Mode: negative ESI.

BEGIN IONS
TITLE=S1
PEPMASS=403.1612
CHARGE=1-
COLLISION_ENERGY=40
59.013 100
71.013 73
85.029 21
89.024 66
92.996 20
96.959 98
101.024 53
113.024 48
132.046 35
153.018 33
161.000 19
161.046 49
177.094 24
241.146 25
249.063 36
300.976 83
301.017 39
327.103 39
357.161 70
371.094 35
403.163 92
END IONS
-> Tentative composition C18H27O10-. The spectrum may be mixed. RT 5.4 min.

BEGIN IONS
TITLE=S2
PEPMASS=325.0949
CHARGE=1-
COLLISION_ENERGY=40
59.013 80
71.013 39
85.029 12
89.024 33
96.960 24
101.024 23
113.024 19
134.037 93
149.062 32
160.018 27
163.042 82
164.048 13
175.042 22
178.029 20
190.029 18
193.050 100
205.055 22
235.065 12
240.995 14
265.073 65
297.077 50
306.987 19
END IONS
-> Precursor loses C2H4O2 to 265.073, C5H8O4 to 193.050, C6H10O5 to 163.042, C6H8O6 to 149.062. RT 5.4 min.

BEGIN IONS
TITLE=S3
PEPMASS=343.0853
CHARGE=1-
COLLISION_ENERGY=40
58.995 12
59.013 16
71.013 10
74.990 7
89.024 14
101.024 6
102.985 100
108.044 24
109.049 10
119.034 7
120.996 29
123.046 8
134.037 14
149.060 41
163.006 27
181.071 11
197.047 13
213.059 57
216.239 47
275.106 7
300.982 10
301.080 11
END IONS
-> No confident match or formula. The spectrum may be mixed. RT 5.4 min.

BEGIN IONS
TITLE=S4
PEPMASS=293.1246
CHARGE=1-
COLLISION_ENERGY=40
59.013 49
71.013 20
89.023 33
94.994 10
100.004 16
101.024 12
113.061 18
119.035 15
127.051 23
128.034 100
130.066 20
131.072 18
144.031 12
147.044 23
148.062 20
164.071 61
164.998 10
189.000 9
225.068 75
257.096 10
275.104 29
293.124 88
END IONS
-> No annotation. The spectrum may be mixed. RT 5.4 min.

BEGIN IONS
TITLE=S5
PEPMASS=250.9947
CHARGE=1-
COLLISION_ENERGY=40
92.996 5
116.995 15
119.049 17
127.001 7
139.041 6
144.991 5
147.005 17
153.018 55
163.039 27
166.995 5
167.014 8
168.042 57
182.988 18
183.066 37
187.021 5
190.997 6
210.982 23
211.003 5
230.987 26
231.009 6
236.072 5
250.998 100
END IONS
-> Precursor loses HF to 230.987. The spectrum may be mixed. RT 5.4 min.

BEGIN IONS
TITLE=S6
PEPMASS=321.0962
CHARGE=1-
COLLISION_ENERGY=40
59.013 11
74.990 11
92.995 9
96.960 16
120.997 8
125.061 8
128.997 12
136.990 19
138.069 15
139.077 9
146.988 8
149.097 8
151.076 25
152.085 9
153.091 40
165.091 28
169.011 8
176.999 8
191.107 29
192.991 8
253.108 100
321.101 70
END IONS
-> Unassigned. The spectrum may be mixed. RT 5.4 min.

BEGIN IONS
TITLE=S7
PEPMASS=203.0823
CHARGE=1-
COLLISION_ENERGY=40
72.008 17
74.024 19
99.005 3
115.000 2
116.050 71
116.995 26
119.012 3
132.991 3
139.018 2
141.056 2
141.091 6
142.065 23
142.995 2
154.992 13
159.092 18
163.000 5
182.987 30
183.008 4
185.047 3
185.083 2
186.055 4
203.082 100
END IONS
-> Tentatively Tryptophan, NC(Cc1c[nH]c2ccccc12)C(=O)O (C11H12N2O2, [M-H]-). (p = 0.57). RT 5.4 min.
Assigned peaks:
72.008 C2H2NO2-
74.024 C2H4NO2-
116.050 C8H6N- loss of C3H5NO2
142.065 C10H8N- loss of CH3NO2
159.092 C10H11N2- loss of CO2
186.055 C11H8NO2- loss of NH3
203.082 precursor
Ranked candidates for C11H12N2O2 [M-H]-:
Tryptophan, NC(Cc1c[nH]c2ccccc12)C(=O)O 57%
other 43%

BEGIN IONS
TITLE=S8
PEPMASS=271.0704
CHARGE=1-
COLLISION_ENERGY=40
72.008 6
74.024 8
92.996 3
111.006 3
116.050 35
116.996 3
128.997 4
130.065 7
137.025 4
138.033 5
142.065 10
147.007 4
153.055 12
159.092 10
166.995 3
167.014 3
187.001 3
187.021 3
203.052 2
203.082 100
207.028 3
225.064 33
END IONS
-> Tentative composition C12H12N2NaO4-. Another ion of the same compound would help confirm this. The spectrum may be mixed. RT 5.4 min.

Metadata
Sample origin: Triticum aestivum
Acquired on: Thermo Q Exactive HF-X Orbitrap
Study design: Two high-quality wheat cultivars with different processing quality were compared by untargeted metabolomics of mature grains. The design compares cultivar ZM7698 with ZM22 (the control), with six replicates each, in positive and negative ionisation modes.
Preparation in this study: Grains (100 mg) ground in liquid nitrogen, extracted with 80% methanol, diluted to 53% methanol. Hypersil Gold C18 column, 12-min gradient, Q Exactive HF-X, positive and negative polarity.
Extract: 80% methanol
Material: grain
Method: negative polarity, C18
Strain: Zhengmai 7698
Study: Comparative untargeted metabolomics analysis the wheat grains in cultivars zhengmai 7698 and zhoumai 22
